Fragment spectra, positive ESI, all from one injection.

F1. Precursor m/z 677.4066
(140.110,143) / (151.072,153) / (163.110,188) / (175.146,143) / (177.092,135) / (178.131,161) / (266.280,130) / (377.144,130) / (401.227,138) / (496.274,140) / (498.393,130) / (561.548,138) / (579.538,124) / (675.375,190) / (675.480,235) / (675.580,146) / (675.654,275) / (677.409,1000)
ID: No confident match or formula. Retention time: 11.7 min.

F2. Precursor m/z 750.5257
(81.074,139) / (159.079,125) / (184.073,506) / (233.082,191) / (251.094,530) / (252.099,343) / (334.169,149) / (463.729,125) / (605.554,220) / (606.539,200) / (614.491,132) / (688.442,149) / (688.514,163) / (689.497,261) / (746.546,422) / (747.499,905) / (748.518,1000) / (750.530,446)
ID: Ranked ion formulas (unconfirmed): C39H77NO10P+ (76% of fragment height). Retention time: 11.3 min.

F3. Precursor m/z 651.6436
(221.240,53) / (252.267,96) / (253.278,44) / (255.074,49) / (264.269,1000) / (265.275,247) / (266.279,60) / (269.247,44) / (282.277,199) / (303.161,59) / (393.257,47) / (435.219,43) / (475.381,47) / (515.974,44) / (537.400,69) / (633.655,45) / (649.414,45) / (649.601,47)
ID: Ranked ion formulas (unconfirmed): C41H83N2O3+ (50% of fragment height). Retention time: 12.8 min.

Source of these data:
Species named by the depositors: Homo sapiens
Mass spectrometer: maXis
Preparation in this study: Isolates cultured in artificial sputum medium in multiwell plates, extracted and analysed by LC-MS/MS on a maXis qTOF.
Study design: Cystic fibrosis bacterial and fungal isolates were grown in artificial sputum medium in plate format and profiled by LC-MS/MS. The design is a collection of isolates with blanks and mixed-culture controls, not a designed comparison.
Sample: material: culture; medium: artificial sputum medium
Title: CF Strains ASM Media
MassIVE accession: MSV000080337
